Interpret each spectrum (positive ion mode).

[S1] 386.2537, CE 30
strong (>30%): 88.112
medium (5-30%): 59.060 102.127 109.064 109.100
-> Tentative composition C20H36NO6+. The spectrum may be mixed. Observed at 18.4 min.
Peaks: 109.100 = C8H13+; 109.064 = C7H9O+; 102.127 = C6H16N+; 88.112 = C5H14N+

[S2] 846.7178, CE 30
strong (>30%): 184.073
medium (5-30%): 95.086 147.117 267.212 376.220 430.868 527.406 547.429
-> Fragments with one fitting formula: 147.117 C11H15+, 95.086 C7H11+. Observed at 18.4 min.

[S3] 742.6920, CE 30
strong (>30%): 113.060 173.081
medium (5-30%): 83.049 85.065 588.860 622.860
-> Fragments with one fitting formula: 113.060 C6H9O2+, 85.065 C5H9O+, 83.049 C5H7O+. Observed at 18.4 min.

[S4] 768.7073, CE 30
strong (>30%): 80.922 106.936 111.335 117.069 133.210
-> Tentative composition C47H94NO6+. Some main peaks are unassigned, so the spectrum may be mixed. Observed at 18.4 min.

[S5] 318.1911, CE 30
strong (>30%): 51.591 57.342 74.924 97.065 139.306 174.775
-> Tentative composition C15H28NO6+. This scan alone may not settle the call. Some main peaks are unassigned, so the spectrum may be mixed. Observed at 18.4 min.

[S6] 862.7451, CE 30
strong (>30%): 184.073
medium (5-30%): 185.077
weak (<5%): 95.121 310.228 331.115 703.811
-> Lipid SM 44:0;O3 (C49H101N2O7P, [M+H]+); chains and positions are not fixed. The selected precursor is its M+1 isotope peak. Observed at 18.4 min.

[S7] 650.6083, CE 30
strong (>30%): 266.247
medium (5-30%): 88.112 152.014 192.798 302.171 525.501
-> Tentatively the lipid Cer 41:2;O3 (C41H79NO4, [M+H]+). Observed at 18.4 min.
Peaks: 266.247 = C17H32NO+; 88.112 = C5H14N+

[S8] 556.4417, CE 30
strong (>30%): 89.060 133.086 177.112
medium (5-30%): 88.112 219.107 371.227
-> Likely Octaethylene glycol monododecyl ether, CCCCCCCCCCCCOCCOCCOCCOCCOCCOCCOCCOCCO or a close isomer (C28H58O9, [M+NH4]+). Class: Organooxygen compounds. Observed at 18.4 min.
Peaks: 371.227 = C16H35O9+; 177.112 = C8H17O4+; 133.086 = C6H13O3+; 89.060 = C4H9O2+
Chance of each structure for C28H58O9 [M+NH4]+: Octaethylene glycol monododecyl ether, CCCCCCCCCCCCOCCOCCOCCOCCOCCOCCOCCOCCO 0.74; other 0.26

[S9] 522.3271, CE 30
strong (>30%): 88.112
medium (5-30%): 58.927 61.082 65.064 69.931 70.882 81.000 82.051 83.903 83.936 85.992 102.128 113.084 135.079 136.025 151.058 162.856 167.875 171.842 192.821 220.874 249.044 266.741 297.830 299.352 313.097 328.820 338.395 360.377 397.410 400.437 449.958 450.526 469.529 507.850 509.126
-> Fragments with one fitting formula: 102.128 C6H16N+, 88.112 C5H14N+. Observed at 18.4 min.

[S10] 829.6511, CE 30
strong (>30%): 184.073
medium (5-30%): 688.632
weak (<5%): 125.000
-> Tentative composition C47H91NO8P+. The selected precursor is its M+1 isotope peak. The spectrum may be mixed. Observed at 18.5 min.

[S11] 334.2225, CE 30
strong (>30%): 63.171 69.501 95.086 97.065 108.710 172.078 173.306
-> Tentative composition C16H32NO6+. This scan alone may not settle the call. Some main peaks are unassigned, so the spectrum may be mixed. The spectrum may be mixed. Observed at 18.5 min.

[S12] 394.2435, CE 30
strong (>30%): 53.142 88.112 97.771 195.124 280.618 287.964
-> Tentative composition C18H36NO8+. This ion alone may not settle the call. Some main peaks are unassigned, so the spectrum may be mixed. The spectrum may be mixed. Observed at 18.5 min.

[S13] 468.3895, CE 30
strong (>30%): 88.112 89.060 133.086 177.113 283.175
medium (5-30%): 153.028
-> Tentative composition C24H54NO7+. Class: Organooxygen compounds. Observed at 18.5 min.
Peaks: 283.175 = C12H27O7+

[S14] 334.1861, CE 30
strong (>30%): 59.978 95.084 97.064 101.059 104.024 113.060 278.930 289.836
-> Tentative composition C15H28NO7+. This scan alone may not settle the call. The spectrum may be mixed. Observed at 18.5 min.
Peaks: 113.060 = C6H9O2+; 101.059 = C5H9O2+; 97.064 = C6H9O+

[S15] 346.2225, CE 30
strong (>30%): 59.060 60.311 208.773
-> Tentative composition C17H32NO6+. This scan alone may not settle the call. Some main peaks are unassigned, so the spectrum may be mixed. Observed at 18.5 min.

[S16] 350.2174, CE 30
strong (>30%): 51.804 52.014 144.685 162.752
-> Ion formula C16H32NO7+; adduct and structure open. This scan alone may not settle the call. Some main peaks are unassigned, so the spectrum may be mixed. Observed at 18.5 min.

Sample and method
Sample origin: Caenorhabditis elegans
Mass spectrometer: Thermo Orbitrap ID-X Tribrid
Run details: method: positive mode lipidomics, C18; material: whole worms (day 1 adults); genotype: wild type; medium: NGM plates with OP50, 51 mM NaCl; time: day 1 adult; chromatography: Reversed phase; Thermo Accucore Vanquish C18+ UHPLC (100 x 2.1mm, 1.5um)
Study: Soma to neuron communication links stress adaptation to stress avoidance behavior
